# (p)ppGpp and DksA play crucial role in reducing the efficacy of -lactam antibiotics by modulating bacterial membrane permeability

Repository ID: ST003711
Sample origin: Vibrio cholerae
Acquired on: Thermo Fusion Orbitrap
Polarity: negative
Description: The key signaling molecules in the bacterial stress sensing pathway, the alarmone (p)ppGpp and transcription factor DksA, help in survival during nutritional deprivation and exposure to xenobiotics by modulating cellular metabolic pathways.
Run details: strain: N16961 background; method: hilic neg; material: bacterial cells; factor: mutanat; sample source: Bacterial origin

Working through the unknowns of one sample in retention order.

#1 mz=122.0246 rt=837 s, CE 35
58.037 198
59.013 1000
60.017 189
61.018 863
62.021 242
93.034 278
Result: Ion C6H4NO2-, likely [M-H]- of C6H5NO2; structure open.

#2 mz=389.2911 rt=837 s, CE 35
59.014 1000 C2H3O2-
85.096 55
96.038 64
149.118 45 C7H17O3-
192.958 88
263.136 57
269.927 65
Result: Tentative composition C21H41O6-.

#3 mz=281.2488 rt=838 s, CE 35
50.963 238
59.013 590 C2H3O2-
222.826 211
281.249 1000 C18H33O2- (precursor)
Result: Ion C18H33O2-, likely [M-H]- of C18H34O2; structure open.
Chance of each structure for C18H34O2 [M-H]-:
11E-Hexadecenyl acetate, CCCCC=CCCCCCCCCCCOC(C)=O: 9%
7-Hexadecenyl acetate, CCCCCCCCC=CCCCCCCOC(C)=O: 6%
9E-hexadecenyl acetate, CCCCCCC=CCCCCCCCCOC(C)=O: 3%
other: 82%

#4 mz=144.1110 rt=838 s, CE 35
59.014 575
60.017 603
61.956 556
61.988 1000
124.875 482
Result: The ion is C8H15O2-. What was isolated is the M+1 isotope of that ion.

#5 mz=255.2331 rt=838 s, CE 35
59.014 1000 C2H3O2-
60.017 33
68.083 29
78.098 28
86.111 25
115.921 29
156.990 52
220.841 29
240.928 30
255.233 790 C16H31O2- (precursor)
Result: Ion C16H31O2-, likely [M-H]- of C16H32O2; structure open. This scan alone may not settle the call.
Chance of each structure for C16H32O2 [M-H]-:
Tetradecyl acetate, CCCCCCCCCCCCCCOC(C)=O: 12%
other: 88%

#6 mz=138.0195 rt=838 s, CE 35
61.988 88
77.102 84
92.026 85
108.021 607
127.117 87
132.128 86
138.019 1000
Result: The ion is C6H4NO3-.

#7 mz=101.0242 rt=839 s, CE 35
57.034 965 C3H5O-
59.013 1000 C2H3O2-
62.953 499
71.987 466
87.943 451
Result: Tentative composition C4H5O3-.

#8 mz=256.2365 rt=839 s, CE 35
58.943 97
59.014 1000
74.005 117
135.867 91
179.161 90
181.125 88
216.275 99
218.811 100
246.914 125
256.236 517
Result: Ion C16H31O2-, likely [M-H]- of C16H32O2; structure open. What was isolated is the M+1 isotope of that ion.

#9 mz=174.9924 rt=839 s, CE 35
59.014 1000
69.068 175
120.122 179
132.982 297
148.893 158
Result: Losses from the precursor: C2H2O to 132.982. No confident formula. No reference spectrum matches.

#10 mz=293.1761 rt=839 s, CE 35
53.969 223
57.059 221
61.954 237
77.935 216
96.969 397
197.947 222
217.851 220
220.146 467 C14H20O2-•
221.154 1000 C14H21O2-
236.105 747 C13H16O4-•
Result: The ion is C17H25O4-. This scan alone may not settle the call.

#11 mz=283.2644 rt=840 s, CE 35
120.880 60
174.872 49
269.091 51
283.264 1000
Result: Tentative composition C18H35O2-.

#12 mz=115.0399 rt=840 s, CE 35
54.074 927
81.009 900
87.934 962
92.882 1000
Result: Tentative composition C5H7O3-. This scan alone may not settle the call. Some main peaks are unassigned, so the spectrum may be mixed. The spectrum may be mixed.

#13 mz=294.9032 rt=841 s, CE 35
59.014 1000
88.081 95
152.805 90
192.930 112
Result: Probably not a sample metabolite as such: salt cluster ion, C4H6O8ClK2-. This scan alone may not settle the call.

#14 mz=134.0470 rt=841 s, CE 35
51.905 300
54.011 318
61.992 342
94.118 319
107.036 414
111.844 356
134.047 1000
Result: Tentative composition C5H4N5-.

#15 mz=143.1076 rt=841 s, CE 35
55.051 26
59.014 1000 C2H3O2-
80.916 36
143.107 260 C8H15O2- (precursor)
Result: Ion C8H15O2-, likely [M-H]- of C8H16O2; structure open.
Chance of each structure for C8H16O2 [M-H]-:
Hexyl acetate, CCCCCCOC(C)=O: 25%
other: 75%
